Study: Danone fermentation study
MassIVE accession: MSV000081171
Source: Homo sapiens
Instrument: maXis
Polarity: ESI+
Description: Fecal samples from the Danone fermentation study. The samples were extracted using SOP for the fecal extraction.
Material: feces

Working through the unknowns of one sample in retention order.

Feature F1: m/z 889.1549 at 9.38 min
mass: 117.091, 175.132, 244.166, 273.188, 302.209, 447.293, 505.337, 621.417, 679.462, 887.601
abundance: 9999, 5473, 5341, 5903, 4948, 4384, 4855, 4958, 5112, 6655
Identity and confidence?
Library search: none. No formula scored well. Low-mass fragments fit 117.091 C6H13O2+.

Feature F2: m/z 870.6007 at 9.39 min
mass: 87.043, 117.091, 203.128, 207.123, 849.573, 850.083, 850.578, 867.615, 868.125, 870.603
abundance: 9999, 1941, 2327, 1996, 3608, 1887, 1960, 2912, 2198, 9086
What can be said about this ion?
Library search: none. No formula scored well. Low-mass fragments fit 117.091 C6H13O2+.

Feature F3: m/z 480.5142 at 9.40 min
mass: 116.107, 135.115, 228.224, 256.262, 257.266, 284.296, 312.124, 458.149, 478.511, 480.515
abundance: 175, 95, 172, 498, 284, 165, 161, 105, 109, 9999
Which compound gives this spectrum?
Best ion formula, uncertain: C32H66NO+.

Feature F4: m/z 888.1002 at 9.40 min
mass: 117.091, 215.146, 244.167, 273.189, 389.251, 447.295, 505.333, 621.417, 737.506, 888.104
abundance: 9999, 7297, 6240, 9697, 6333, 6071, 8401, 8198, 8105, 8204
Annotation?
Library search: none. No formula scored well. Low-mass fragments fit 117.091 C6H13O2+.

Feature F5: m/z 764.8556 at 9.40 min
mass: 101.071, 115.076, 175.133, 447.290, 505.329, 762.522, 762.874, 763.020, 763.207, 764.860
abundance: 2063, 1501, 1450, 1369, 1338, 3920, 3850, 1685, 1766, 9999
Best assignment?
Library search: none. No formula scored well. Low-mass fragments fit 115.076 C6H11O2+, 101.071 C4H9N2O+.

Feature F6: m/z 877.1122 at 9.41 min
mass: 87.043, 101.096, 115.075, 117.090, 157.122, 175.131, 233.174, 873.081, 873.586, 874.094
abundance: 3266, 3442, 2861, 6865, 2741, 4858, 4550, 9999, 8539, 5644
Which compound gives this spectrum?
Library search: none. No formula scored well. Low-mass fragments fit 157.122 C9H17O2+, 115.075 C6H11O2+, 101.096 C6H13O+, 87.043 C4H7O2+.

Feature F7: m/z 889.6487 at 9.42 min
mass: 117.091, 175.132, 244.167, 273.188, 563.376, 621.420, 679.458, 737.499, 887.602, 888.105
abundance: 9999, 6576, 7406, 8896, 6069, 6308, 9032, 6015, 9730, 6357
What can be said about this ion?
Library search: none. No formula scored well. Low-mass fragments fit 117.091 C6H13O2+.

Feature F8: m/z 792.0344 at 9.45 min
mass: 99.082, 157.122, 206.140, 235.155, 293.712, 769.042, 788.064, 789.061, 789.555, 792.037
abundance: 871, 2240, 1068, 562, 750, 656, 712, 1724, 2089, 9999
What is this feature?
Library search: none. No formula scored well. Low-mass fragments fit 157.122 C9H17O2+.

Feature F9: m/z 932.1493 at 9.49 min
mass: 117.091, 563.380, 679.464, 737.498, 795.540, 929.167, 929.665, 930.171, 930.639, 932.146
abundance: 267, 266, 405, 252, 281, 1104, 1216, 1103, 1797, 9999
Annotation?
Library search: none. No formula scored well. Low-mass fragments fit 117.091 C6H13O2+.

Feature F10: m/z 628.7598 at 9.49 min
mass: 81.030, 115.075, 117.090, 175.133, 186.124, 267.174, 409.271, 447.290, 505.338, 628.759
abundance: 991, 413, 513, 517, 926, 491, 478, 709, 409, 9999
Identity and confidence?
Likely inorganic or metal-containing ion. A better scan would help confirm this. Confidence 0.73.

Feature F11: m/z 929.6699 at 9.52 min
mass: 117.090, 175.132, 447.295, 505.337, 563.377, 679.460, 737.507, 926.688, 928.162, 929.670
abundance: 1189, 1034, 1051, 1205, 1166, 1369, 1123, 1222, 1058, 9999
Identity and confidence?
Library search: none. No formula scored well.

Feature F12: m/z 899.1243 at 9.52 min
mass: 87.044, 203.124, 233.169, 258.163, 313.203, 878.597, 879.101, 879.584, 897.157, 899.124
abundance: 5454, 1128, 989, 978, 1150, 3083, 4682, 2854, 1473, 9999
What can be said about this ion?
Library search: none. No formula scored well. Low-mass fragments fit 87.044 C4H7O2+.

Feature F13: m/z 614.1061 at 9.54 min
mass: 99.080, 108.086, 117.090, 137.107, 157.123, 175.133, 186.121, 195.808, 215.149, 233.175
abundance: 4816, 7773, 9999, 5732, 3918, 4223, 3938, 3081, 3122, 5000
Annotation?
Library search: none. No formula scored well. Low-mass fragments fit 137.107 C8H13N2+.

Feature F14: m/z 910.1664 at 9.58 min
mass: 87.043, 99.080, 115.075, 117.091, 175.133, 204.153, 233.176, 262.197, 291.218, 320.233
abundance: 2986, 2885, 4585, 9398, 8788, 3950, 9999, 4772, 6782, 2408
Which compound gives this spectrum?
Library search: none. No formula scored well. Low-mass fragments fit 117.091 C6H13O2+, 115.075 C6H11O2+.

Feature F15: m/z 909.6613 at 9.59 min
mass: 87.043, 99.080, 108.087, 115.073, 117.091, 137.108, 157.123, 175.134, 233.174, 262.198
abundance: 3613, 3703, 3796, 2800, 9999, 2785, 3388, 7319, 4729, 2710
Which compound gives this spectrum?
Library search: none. No formula scored well. Low-mass fragments fit 137.108 C8H13N2+, 117.091 C6H13O2+, 99.080 C6H11O+, 87.043 C4H7O2+.

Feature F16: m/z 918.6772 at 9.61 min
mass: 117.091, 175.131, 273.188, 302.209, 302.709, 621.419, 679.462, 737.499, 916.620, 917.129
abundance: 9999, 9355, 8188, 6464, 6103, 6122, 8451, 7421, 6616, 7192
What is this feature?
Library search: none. No formula scored well. Low-mass fragments fit 117.091 C6H13O2+.

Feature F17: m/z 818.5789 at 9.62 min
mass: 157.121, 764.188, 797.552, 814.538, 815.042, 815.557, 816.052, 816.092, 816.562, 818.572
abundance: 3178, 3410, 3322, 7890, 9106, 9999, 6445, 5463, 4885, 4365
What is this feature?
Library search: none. No formula scored well.

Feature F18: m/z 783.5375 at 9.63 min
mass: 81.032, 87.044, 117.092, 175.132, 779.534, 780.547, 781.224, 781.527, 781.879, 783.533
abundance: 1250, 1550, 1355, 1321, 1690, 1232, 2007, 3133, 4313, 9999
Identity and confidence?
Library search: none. No formula scored well. Low-mass fragments fit 87.044 C4H7O2+.

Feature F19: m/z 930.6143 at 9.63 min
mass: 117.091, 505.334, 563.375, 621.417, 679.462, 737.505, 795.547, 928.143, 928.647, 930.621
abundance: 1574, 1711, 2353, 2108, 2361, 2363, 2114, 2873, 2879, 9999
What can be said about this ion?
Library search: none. No formula scored well. Low-mass fragments fit 117.091 C6H13O2+.

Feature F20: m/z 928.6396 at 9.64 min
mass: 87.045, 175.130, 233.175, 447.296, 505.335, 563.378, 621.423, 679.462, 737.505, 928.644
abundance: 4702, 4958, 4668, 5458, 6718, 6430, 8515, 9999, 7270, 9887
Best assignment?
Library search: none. No formula scored well.

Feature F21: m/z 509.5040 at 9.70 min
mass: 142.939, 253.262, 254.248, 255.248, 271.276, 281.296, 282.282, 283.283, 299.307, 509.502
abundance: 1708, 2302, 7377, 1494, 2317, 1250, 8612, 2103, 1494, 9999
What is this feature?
The ion is C32H65N2O2+. A better scan would help confirm this.

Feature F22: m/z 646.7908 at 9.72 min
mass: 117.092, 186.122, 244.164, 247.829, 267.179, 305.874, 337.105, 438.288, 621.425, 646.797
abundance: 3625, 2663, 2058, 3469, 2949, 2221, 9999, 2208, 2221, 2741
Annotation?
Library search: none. No formula scored well.

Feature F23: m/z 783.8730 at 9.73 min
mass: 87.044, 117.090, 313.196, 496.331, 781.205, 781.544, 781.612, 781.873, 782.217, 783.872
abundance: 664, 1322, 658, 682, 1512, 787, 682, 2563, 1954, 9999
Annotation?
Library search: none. No formula scored well. Low-mass fragments fit 87.044 C4H7O2+.

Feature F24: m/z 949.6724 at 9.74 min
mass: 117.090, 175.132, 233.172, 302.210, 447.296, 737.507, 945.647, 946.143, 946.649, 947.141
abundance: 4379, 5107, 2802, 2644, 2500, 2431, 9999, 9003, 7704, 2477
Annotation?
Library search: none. No formula scored well.

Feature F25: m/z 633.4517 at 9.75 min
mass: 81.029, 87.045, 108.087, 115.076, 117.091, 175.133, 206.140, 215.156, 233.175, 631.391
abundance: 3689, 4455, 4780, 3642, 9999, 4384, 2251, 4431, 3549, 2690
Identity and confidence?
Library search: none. No formula scored well. Low-mass fragments fit 117.091 C6H13O2+, 115.076 C6H11O2+.

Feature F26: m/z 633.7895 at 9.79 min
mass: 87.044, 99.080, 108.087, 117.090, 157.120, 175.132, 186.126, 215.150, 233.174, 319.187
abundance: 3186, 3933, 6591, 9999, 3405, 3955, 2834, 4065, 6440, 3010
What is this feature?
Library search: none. No formula scored well. Low-mass fragments fit 99.080 C6H11O+, 87.044 C4H7O2+.

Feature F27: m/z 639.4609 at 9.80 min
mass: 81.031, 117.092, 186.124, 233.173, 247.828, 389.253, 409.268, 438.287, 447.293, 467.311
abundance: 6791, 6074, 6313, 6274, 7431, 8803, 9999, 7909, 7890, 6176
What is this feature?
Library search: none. No formula scored well.

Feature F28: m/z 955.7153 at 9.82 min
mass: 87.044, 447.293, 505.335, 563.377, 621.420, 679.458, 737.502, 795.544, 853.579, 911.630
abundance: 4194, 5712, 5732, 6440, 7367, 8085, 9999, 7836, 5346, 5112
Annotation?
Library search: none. No formula scored well. Low-mass fragments fit 87.044 C4H7O2+.

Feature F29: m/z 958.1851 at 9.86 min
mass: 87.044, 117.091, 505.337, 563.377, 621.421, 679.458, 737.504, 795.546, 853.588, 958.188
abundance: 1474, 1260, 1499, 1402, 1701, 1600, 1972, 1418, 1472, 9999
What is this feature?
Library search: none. No formula scored well. Low-mass fragments fit 117.091 C6H13O2+, 87.044 C4H7O2+.

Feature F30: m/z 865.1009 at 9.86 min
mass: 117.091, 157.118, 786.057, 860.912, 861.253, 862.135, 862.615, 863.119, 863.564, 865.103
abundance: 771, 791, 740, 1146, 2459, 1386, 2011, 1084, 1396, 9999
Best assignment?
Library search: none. No formula scored well. Low-mass fragments fit 117.091 C6H13O2+.

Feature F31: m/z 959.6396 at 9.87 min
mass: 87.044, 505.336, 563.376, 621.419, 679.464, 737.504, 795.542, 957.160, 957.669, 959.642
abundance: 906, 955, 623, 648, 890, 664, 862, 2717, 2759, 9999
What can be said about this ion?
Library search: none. No formula scored well. Low-mass fragments fit 87.044 C4H7O2+.

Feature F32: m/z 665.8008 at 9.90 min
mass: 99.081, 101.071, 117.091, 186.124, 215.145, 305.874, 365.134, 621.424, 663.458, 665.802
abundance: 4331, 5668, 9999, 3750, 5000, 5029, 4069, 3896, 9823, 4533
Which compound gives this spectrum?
Likely inorganic or metal-containing ion. A better scan would help confirm this. Confidence 0.78.

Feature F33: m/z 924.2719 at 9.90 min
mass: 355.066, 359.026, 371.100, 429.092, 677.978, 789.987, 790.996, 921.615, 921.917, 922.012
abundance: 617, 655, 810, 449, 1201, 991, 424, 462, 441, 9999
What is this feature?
Likely siloxane background ion. A better scan would help confirm this. Confidence 0.93.

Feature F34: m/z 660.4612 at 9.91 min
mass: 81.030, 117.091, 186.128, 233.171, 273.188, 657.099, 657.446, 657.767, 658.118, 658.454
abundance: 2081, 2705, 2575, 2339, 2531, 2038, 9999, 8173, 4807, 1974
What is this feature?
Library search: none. No formula scored well. Low-mass fragments fit 117.091 C6H13O2+.
